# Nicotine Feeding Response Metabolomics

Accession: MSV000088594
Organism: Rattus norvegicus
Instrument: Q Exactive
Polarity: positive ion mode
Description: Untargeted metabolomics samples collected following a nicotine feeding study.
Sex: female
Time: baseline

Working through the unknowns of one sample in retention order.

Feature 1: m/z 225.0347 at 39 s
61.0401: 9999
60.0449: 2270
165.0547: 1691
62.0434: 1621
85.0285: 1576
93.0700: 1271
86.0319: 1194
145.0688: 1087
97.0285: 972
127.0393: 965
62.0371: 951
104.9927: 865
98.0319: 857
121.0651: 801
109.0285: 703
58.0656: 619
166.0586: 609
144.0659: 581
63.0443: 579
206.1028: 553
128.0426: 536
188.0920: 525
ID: Neutral losses: HPO3 to 145.0688. By mass alone: 121.0651 C8H9O+, 109.0285 C6H5O2+, 97.0285 C5H5O2+, 93.0700 C7H9+, 85.0285 C4H5O2+, 60.0449 C2H6NO+.

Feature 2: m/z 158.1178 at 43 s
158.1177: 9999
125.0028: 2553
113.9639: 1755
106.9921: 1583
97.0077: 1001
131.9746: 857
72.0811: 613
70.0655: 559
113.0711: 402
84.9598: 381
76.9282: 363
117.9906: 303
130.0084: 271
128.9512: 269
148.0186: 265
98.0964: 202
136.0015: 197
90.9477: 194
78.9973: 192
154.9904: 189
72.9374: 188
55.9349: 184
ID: Best ion formula, uncertain: C8H16NO2+. This scan alone may not settle the call.

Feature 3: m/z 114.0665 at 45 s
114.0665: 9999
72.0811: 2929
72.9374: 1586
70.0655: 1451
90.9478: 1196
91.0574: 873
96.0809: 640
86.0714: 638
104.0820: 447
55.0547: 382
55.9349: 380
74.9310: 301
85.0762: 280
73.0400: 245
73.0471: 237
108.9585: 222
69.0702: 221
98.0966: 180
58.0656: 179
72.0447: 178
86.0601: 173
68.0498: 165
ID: Best ion formula, uncertain: C4H8N3O+.

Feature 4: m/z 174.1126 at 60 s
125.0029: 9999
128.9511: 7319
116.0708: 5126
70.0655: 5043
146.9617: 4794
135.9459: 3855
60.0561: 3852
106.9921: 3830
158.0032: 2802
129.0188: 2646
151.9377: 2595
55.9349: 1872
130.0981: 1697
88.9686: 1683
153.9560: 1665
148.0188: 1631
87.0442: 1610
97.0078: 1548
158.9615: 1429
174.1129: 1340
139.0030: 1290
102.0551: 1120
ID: Ion C8H16NO3+, likely [M+H]+ of C8H15NO3; structure open. Much of the strong signal is not assigned to this ion.

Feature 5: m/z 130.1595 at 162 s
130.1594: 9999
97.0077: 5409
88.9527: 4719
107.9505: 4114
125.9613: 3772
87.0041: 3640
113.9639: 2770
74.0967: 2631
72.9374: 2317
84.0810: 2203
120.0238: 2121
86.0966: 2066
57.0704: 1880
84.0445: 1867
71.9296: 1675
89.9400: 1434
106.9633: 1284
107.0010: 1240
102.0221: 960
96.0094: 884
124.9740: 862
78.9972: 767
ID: Best ion formula, uncertain: C8H20N+. This scan alone may not settle the call.

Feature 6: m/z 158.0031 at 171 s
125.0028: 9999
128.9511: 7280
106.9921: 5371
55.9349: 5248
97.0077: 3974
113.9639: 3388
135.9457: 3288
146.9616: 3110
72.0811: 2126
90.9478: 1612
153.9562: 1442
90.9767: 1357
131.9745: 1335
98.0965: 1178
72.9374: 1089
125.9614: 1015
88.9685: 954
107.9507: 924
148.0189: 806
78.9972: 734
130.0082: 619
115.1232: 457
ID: No confident match or formula.

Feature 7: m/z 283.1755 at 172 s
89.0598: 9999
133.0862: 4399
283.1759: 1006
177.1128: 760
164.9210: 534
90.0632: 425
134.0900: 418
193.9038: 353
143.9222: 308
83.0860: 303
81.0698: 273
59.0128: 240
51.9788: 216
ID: [M+H]+ of C12H26O7, probably Hexaethylene glycol, OCCOCCOCCOCCOCCOCCO.
Peak formulas, by exact mass: 283.1759 C12H27O7+ (precursor) | 177.1128 C8H17O4+ | 133.0862 C6H13O3+ | 89.0598 C4H9O2+
Chance of each structure for C12H26O7 [M+H]+: Hexaethylene glycol, OCCOCCOCCOCCOCCOCCO (0.81) | not listed (0.19)

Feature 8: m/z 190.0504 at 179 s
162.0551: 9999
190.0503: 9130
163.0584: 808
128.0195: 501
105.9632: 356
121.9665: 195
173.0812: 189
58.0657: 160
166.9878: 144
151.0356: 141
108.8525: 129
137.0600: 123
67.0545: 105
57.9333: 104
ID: [M+H]+ of C10H7NO3; best candidate, uncertain: Kynurenic acid, O=C(O)c1cc(=O)c2ccccc2[nH]1.
Peak formulas, by exact mass: 190.0503 C10H8NO3+ (precursor) | 162.0551 C9H8NO2+
Chance of each structure for C10H7NO3 [M+H]+: Kynurenic acid, O=C(O)c1cc(=O)c2ccccc2[nH]1 (0.55) | 8-hydroxy-2-quinolinecarboxylic acid, O=C(O)c1ccc2cccc(O)c2n1 (0.05) | not listed (0.40)

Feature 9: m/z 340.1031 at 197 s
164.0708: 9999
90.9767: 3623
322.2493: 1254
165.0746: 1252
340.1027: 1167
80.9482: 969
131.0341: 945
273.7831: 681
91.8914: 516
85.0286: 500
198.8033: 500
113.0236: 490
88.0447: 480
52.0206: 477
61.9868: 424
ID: Neutral losses: C6H8O6 to 164.0708. By mass alone: 131.0341 C5H7O4+, 85.0286 C4H5O2+.

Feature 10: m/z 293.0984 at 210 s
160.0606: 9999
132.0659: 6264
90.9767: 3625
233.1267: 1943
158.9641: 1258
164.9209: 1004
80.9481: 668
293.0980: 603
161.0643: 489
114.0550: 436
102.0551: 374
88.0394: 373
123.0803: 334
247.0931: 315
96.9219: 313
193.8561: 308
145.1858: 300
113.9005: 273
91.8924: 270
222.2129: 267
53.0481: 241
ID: [M+H]+ of C10H16N2O8, probably EDTA, O=C(O)CN(CCN(CC(=O)O)CC(=O)O)CC(=O)O. Likely class: Carboxylic acids and derivatives. This scan alone may not settle the call.
Peak formulas, by exact mass: 293.0980 C10H17N2O8+ (precursor) | 160.0606 C6H10NO4+ | 132.0659 C5H10NO3+ | 114.0550 C5H8NO2+
Chance of each structure for C10H16N2O8 [M+H]+: EDTA, O=C(O)CN(CCN(CC(=O)O)CC(=O)O)CC(=O)O (0.88) | not listed (0.12)

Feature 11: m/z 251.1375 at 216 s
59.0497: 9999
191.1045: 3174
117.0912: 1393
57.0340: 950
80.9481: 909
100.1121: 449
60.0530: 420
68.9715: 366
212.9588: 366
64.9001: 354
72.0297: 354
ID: By mass alone: 117.0912 C6H13O2+, 59.0497 C3H7O+, 57.0340 C3H5O+.

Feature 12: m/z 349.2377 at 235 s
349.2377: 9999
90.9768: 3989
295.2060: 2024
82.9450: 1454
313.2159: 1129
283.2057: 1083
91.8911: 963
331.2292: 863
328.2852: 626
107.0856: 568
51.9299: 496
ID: Ion C21H33O4+, likely [M+H]+ of C21H32O4; structure open.

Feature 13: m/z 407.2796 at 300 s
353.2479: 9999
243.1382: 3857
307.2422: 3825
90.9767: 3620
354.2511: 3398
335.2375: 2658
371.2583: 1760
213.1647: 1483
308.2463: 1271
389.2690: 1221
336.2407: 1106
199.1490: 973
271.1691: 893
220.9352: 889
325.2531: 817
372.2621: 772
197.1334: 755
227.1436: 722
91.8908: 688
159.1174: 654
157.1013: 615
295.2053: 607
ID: [M+H]+ of C24H38O5; best candidate, uncertain: 3-alpha-7-beta-12-keto, CC(CCC(=O)O)C1CCC2C3C(O)CC4CC(O)CCC4(C)C3CC(=O)C12C.
Peak formulas, by exact mass: 389.2690 C24H37O4+ | 371.2583 C24H35O3+ | 353.2479 C24H33O2+ | 335.2375 C24H31O+ | 325.2531 C23H33O+ | 307.2422 C23H31+ | 295.2053 C21H27O+ | 213.1647 C16H21+ | 199.1490 C15H19+ | 197.1334 C15H17+ | 159.1174 C12H15+ | 157.1013 C12H13+
Chance of each structure for C24H38O5 [M+H]+: 3-alpha-7-beta-12-keto, CC(CCC(=O)O)C1CCC2C3C(O)CC4CC(O)CCC4(C)C3CC(=O)C12C (0.63) | CC(CCC(=O)O)C1CC(=O)C2C3CCC4CC(O)CCC4(C)C3CC(O)C12C (0.05) | not listed (0.32)

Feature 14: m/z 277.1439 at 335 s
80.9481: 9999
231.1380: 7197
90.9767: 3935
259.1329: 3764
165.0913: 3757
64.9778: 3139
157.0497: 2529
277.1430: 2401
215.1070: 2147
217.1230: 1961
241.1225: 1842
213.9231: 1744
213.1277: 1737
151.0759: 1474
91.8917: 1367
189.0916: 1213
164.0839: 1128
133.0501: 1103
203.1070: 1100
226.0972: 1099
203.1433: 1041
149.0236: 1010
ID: Ion C16H21O4+, likely [M+H]+ of C16H20O4; structure open.
Peak formulas, by exact mass: 277.1430 C16H21O4+ (precursor) | 259.1329 C16H19O3+ | 241.1225 C16H17O2+ | 231.1380 C15H19O2+ | 217.1230 C14H17O2+ | 215.1070 C14H15O2+ | 213.1277 C15H17O+ | 203.1433 C14H19O+ | 203.1070 C13H15O2+ | 189.0916 C12H13O2+ | 165.0913 C10H13O2+ | 164.0839 C10H12O2+• | 157.0497 C7H9O4+ | 151.0759 C9H11O2+ | 149.0236 C8H5O3+ | 133.0501 C5H9O4+
Chance of each structure: CC(=CCC1=C(C)C(=O)C(C)=C(C)C1=O)CCC(=O)O as [M+H]+ (0.06) | CC1=C(C)C(=O)C(CCC2(C)CCC(=O)O2)=C(C)C1=O as [M+H]+ (0.06) | Tocopheronic acid, CC1=C(C)C(=O)C(CCC(C)(O)CCC(=O)O)=C(C)C1=O as [M+H-H2O]+ (0.03) | not listed (0.85)

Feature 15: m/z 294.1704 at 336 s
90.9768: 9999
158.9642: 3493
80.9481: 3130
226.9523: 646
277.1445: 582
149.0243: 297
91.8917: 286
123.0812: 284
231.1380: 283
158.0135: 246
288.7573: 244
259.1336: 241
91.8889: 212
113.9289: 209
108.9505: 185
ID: Composition C16H24NO4+; not identified further. This ion alone may not settle the call. Much of the strong signal is not assigned to this ion.

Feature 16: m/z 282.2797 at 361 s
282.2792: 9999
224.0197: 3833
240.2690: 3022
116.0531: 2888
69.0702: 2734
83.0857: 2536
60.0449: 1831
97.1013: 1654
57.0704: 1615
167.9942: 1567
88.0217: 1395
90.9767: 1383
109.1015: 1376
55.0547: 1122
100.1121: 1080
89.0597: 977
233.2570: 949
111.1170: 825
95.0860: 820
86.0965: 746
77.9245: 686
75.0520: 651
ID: Composition C18H36NO+; not identified further.
Peak formulas, by exact mass: 282.2792 C18H36NO+ (precursor) | 240.2690 C16H34N+ | 111.1170 C8H15+ | 109.1015 C8H13+ | 100.1121 C6H14N+ | 97.1013 C7H13+ | 95.0860 C7H11+ | 86.0965 C5H12N+ | 83.0857 C6H11+ | 69.0702 C5H9+ | 60.0449 C2H6NO+ | 57.0704 C4H9+ | 55.0547 C4H7+
Chance of each structure: N-[(E)-hexadec-2-enyl]acetamide, CCCCCCCCCCCCCC=CCNC(C)=O as [M+H]+ (0.39) | N-[(2S,3R)-3-hydroxyhexadecan-2-yl]acetamide, CCCCCCCCCCCCCC(O)C(C)NC(C)=O as [M+H-H2O]+ (0.07) | not listed (0.54)

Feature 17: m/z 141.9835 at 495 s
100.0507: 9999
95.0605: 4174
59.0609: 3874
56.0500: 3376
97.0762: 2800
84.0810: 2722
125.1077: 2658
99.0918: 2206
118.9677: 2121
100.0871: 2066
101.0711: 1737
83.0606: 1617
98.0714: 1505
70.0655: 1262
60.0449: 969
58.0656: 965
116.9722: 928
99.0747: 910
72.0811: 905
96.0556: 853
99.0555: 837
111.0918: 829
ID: No annotation.

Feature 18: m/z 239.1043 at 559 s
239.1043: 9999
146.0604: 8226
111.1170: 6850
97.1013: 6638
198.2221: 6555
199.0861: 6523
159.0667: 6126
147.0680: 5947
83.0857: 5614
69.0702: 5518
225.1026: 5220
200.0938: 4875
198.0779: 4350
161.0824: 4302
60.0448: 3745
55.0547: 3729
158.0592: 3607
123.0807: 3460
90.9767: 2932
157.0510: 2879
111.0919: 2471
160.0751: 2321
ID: By mass alone: 161.0824 C8H9N4+, 159.0667 C8H7N4+, 157.0510 C8H5N4+, 123.0807 C8H11O+, 111.1170 C8H15+, 111.0919 C6H11N2+, 97.1013 C7H13+, 83.0857 C6H11+, 69.0702 C5H9+, 60.0448 C2H6NO+, 55.0547 C4H7+.

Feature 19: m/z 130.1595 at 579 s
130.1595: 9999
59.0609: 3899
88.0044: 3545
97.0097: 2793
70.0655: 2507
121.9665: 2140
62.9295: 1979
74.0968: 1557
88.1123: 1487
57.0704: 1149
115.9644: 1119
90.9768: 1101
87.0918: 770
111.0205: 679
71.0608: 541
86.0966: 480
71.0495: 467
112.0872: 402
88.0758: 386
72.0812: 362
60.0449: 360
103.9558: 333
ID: Composition C8H20N+; not identified further.

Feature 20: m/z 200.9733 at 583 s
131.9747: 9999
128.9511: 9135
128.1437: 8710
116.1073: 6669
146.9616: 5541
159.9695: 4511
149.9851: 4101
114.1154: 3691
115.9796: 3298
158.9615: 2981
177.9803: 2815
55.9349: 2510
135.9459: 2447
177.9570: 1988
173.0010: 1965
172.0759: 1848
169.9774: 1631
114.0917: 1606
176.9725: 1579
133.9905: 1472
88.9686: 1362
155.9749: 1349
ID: Reads as iron adduct ion (FeC5H7NO4+).

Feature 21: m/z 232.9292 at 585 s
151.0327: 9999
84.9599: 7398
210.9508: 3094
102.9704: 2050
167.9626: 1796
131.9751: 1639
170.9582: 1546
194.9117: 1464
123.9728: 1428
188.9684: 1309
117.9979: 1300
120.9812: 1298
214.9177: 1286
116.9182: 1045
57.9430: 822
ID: Reads as inorganic or metal-containing ion.
